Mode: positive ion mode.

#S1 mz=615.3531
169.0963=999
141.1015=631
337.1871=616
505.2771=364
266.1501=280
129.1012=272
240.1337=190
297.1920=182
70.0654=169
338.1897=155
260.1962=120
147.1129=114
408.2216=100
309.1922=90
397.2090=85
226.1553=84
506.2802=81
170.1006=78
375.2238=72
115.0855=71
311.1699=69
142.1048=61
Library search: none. No formula scored well. Small ions: 115.0855 C5H11N2O+, 70.0654 C4H8N+. tR 3.5 min.

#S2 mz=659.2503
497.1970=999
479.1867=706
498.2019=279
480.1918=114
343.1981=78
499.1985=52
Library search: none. No formula scored well. Mass differences fit C6H10O5 to 497.1970, C6H12O6 to 479.1867. tR 6.6 min.

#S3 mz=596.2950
509.2642=999
534.2661=348
596.2955=290 = C28H48NNaO9P+ precursor
510.2682=282
389.3052=205 = C25H41O3+
491.2523=197
207.9993=113
535.2661=78
120.9656=77
195.0012=77 = C3H9NaO6P+
533.2612=73 = C27H43NaO7P+ (CH5NO2 lost)
492.2595=59
429.2965=59
146.9794=56
390.3109=50
Tentatively the lipid LPS 22:4 (C28H48NO9P, [M+Na]+). Confidence 0.52. tR 7.1 min.

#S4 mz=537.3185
365.3036=999 = C23H41O3+
366.3095=253
155.0083=125
98.9847=86 = H4O4P+
95.0860=65 = C7H11+
123.1145=57
93.0688=54 = C7H9+
133.1019=54
291.2680=53 = C20H35O+
173.0199=53 = C3H10O6P+
367.3092=50
181.0847=44 = C10H13O3+
137.1314=43 = C10H17+
Tentatively the lipid LPG 20:2 (C26H49O9P, [M+H]+). Confidence 0.60. tR 7.4 min.

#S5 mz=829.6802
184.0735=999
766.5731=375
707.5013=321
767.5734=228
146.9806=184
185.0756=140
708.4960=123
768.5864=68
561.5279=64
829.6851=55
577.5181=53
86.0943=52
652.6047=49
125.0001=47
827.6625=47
The ion is C47H94N2O7P+. tR 9.4 min.

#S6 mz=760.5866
184.0742=999
707.5004=409
146.9806=313
279.2679=139 = C19H35O+
591.5305=73 = C38H71O4+
561.5284=70
125.0001=58 = C2H6O4P+
195.0023=51
583.4996=49
760.5954=45
Probably PC 34:1, C42H82NO8P, as [M+H]+. Confidence 0.81. tR 9.4 min.

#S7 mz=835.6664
766.5702=999
776.5925=606 = C44H84NNaO6P+ (C3H9N lost)
835.6661=539 = C47H93N2NaO6P+ precursor
778.6066=487 = C44H86NNaO6P+ (C3H7N lost)
707.4955=481
146.9794=461
652.6005=430
654.6132=387
767.5779=347
653.6081=243
708.4980=191
777.6014=181
779.5995=120 = C43H85N2NaO6P+ (C4H8 lost)
184.0714=109
655.6198=108
768.5872=105
561.5208=81
86.0953=78 = C5H12N+
279.2669=59 = C19H35O+
651.5388=53
775.5230=53
The ion is C47H93N2NaO6P+. Confidence 0.97. tR 9.7 min.

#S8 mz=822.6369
184.0730=999
766.5710=214 = C44H81NO7P+ (C4H8 lost)
707.5005=135 = C41H72O7P+
146.9814=90
820.6241=68
760.5339=65
767.5865=62
819.6011=58
708.4985=53
185.0732=52
822.6376=44 = C48H89NO7P+ precursor
Likely formula C48H88NO7P ([M+H]+, ion C48H89NO7P+). Confidence 0.85. tR 9.8 min.

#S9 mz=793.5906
184.0732=999
733.5146=159 = C43H74O7P+ (C2H8N2 lost)
146.9807=149
605.5525=101
793.5905=76 = C45H82N2O7P+ precursor
734.5201=64
606.5567=56
185.0761=52
Ion formula probably C45H82N2O7P+. Another ion of the same compound would help confirm this. Confidence 0.52. tR 9.8 min.

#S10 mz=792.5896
184.0725=999
733.5130=234 = C43H74O7P+ (C3H9N lost)
792.5886=230 = C46H83NO7P+ precursor
734.5152=98
146.9792=86
185.0774=67
Ion formula probably C46H83NO7P+. A better scan would help confirm this. Confidence 0.69. tR 10.5 min.

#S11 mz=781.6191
722.5469=999 = C40H78NNaO6P+ (C3H9N lost)
598.5542=979
781.6203=654 = C43H87N2NaO6P+ precursor
723.5496=457
599.5554=435
146.9814=204 = C2H5NaO4P+
378.9160=134
226.9515=133
724.5490=124
600.5630=106
184.0723=102
200.9519=96
158.9647=80
86.0962=69 = C5H12N+
446.9033=63
576.5776=55
310.9263=51
174.9515=49
336.9298=48
514.8859=40
Likely formula C43H87N2O6P ([M+Na]+, ion C43H87N2NaO6P+). Confidence 0.86. tR 13.2 min.

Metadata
Source given for the study: food metagenome
MS platform: maXis
Extract: ethanol
Method: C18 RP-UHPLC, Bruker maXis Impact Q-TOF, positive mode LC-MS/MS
Material: food and beverage
Data set: Global Foodomics dataset 3500
Repository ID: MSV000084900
